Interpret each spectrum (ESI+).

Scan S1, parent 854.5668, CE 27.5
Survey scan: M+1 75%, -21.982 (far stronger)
67.055 [4] (C5H7+); 68.052 [5]; 86.097 [35] (C5H12N+); 91.949 [22]; 91.955 [14]; 145.013 [4] (C5H5O5+); 146.982 [63] (C2H5NaO4P+); 153.889 [4]; 168.980 [5]; 184.074 [15]; 228.202 [5]; 371.786 [5]; 400.005 [5]; 434.325 [5]; 600.279 [5]; 649.522 [9]; 671.504 [100]; 795.492 [9] (C45H73NaO8P+ (C3H9N lost))
Call: Ion C48H82NNaO8P+, likely [M+Na]+ of C48H82NO8P; structure open. tR 8.4 min.

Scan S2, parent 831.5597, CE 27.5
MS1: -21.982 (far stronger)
86.097 [23] (C5H12N+); 91.949 [14]; 91.955 [8]; 146.982 [55] (C2H5NaO4P+); 147.985 [5]; 148.986 [6]; 184.074 [100]; 185.077 [9]; 626.516 [7]; 646.489 [6]; 647.500 [12]; 648.500 [39]; 772.491 [5] (C42H72NNaO8P+ (C3H9N lost))
Call: Tentative composition C45H81N2NaO8P+. This ion alone may not settle the call. tR 8.4 min.

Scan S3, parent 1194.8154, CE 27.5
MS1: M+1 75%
91.951 [7]; 163.113 [4] (C11H15O+); 205.123 [5] (C13H17O2+); 219.175 [43] (C15H23O+); 415.177 [9] (C23H27O7+); 471.239 [5] (C27H35O7+); 563.229 [100]; 619.292 [48]; 675.355 [49] (C40H51O9+); 711.282 [9]; 729.294 [14] (C41H45O12+); 731.419 [47] (C44H59O9+); 767.344 [5]; 787.481 [16] (C48H67O9+); 843.547 [12] (C52H75O9+); 899.607 [11] (C56H83O9+)
Call: Tentative composition C73H112NO12+. tR 8.4 min.

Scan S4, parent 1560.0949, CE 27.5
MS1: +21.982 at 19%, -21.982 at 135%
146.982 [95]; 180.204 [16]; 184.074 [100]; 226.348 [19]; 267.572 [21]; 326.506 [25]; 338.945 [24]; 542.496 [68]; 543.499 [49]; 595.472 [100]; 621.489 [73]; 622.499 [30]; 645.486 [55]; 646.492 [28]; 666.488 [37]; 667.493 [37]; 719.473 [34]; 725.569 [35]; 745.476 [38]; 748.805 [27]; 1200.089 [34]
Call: Tentative composition C88H157N2O16P2+. This ion alone may not settle the call. Much of the strong signal is not assigned to this ion. tR 8.4 min.

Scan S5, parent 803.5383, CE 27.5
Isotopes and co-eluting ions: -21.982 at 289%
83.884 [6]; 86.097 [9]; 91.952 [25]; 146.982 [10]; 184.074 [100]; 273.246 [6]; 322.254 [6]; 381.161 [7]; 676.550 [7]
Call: Tentative composition C44H78NNaO8P+. Likely class: Glycerophospholipids. What was isolated is the M+1 isotope of that ion. tR 8.4 min.

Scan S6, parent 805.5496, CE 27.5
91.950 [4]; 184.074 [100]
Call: Likely the lipid PC 38:7 (C46H78NO8P, [M+H]+). What was isolated is the M+1 isotope of that ion. The spectrum may be mixed. tR 8.5 min.

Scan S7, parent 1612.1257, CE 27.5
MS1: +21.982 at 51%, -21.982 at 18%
184.074 [100] (C5H15NO4P+); 806.573 [4]
Call: Likely the lipid PC 38:6 (C46H80NO8P, [2M+H]+). This ion alone may not settle the call. tR 8.4 min.

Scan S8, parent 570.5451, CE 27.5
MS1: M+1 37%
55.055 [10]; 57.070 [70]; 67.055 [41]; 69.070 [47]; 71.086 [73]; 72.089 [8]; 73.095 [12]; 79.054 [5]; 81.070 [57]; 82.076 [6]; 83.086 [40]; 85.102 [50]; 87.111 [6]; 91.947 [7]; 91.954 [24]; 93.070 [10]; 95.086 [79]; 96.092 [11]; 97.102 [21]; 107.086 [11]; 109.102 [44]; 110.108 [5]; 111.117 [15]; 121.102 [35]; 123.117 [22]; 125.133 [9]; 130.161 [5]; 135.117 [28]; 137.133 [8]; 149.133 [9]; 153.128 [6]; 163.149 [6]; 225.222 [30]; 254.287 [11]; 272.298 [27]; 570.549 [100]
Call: Formula candidates: C35H72NO4+, score 0.82. If C35H72NO4+: main product ions: 272.298 C17H38NO+, 225.222 C15H29O+, 163.149 C12H19+, 153.128 C10H17O+, 149.133 C11H17+, 137.133 C10H17+, 135.117 C10H15+, 125.133 C9H17+, 123.117 C9H15+, 121.102 C9H13+, 111.117 C8H15+, 109.102 C8H13+, 107.086 C8H11+, 97.102 C7H13+, 95.086 C7H11+, 93.070 C7H9+, 85.102 C6H13+, 83.086 C6H11+, 81.070 C6H9+, 79.054 C6H7+, 71.086 C5H11+, 69.070 C5H9+, 67.055 C5H7+, 57.070 C4H9+, 55.055 C4H7+. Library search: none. tR 8.5 min.

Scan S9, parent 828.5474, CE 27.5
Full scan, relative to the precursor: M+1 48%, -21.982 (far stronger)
81.070 [4] (C6H9+); 86.097 [40] (C5H12N+); 91.951 [5]; 95.086 [4] (C7H11+); 146.982 [82] (C2H5NaO4P+); 513.238 [4] (C27H39NaO6P+); 623.506 [12]; 645.488 [100]; 769.481 [12] (C43H71NaO8P+ (C3H9N lost))
Call: Ion C46H80NNaO8P+, likely [M+Na]+ of C46H80NO8P; structure open. Likely class: Glycerophospholipids. tR 8.5 min.

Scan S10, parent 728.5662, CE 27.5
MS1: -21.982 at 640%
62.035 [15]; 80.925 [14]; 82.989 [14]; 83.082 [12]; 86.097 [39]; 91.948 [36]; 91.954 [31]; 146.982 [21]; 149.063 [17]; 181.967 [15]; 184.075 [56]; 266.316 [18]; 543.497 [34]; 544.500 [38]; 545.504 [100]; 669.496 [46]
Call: Precursor loses C3H9N to 669.496. Low-mass fragments fit 86.097 C5H12N+. No confident formula. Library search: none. tR 8.4 min.

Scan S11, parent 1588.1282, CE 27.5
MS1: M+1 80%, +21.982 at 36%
184.074 [100] (C5H15NO4P+)
Call: Tentative composition C90H161N2O16P2+. tR 8.4 min.

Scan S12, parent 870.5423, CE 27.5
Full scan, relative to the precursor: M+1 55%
86.097 [55] (C5H12N+); 89.060 [57]; 91.952 [81]; 120.967 [34]; 133.087 [27]; 162.956 [60] (C2H5KO4P+); 222.014 [100]; 251.922 [19]; 292.807 [29]; 309.279 [56] (C20H37O2+); 370.818 [22]
Call: Tentative composition C48H82KNO8P+. This ion alone may not settle the call. tR 8.3 min.

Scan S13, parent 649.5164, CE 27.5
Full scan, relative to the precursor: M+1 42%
55.055 [37] (C4H7+); 63.033 [21]; 67.055 [72] (C5H7+); 69.070 [39] (C5H9+); 71.086 [19] (C5H11+); 79.055 [58] (C6H7+); 81.070 [100] (C6H9+); 82.113 [21]; 83.086 [22] (C6H11+); 91.055 [68] (C7H7+); 91.951 [84]; 93.071 [67] (C7H9+); 95.086 [84] (C7H11+); 97.102 [40] (C7H13+); 105.070 [46] (C8H9+); 107.086 [35] (C8H11+); 108.038 [24]; 109.102 [63] (C8H13+); 119.086 [62] (C9H11+); 121.102 [88] (C9H13+); 123.118 [27] (C9H15+); 129.071 [24] (C10H9+); 131.087 [37] (C10H11+); 133.102 [28] (C10H13+); 135.117 [39] (C10H15+); 136.861 [22]; 143.087 [23] (C11H11+); 180.867 [19]; 186.990 [23]; 339.290 [27] (C21H39O3+); 590.881 [23]; 597.114 [22]; 627.661 [24]; 649.521 [28] (precursor)
Call: Ion C43H69O4+, likely [M+H-H2O]+ of C43H70O5; structure open. Likely class: Glycerolipids. tR 8.4 min.

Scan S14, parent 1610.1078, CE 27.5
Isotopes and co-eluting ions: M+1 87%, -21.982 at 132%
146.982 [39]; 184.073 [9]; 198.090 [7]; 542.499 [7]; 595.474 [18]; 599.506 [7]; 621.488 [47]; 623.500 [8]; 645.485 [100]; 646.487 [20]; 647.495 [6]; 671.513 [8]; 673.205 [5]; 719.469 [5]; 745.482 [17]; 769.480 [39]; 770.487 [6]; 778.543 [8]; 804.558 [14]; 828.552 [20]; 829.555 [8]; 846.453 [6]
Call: Tentative composition C90H160N2NaO16P2+. This ion alone may not settle the call. Much of the strong signal is not assigned to this ion. tR 8.4 min.

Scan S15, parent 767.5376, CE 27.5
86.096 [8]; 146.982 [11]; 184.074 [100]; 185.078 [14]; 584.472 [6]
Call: Composition C41H78NNaO8P+; not identified further. Likely class: Glycerophospholipids. What was isolated is the M+1 isotope of that ion. The spectrum may be mixed. tR 8.4 min.

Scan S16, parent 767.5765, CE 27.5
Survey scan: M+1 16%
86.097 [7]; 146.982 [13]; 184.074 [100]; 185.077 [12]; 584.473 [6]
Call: Composition C44H81NO7P+; not identified further. Likely class: Glycerophospholipids. What was isolated is the M+1 isotope of that ion. tR 8.4 min.

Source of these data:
Species: Mus musculus
Mass spectrometer: Thermo Q Exactive Orbitrap
Treatment: dimethyl fumarate
Medium: high-fat diet
Material: blood plasma
Run details: diet: HFD; sample source: Plasma; chromatography: Reversed phase; Thermo Acclaim C30 (150 x 2.1mm,3um)
Project: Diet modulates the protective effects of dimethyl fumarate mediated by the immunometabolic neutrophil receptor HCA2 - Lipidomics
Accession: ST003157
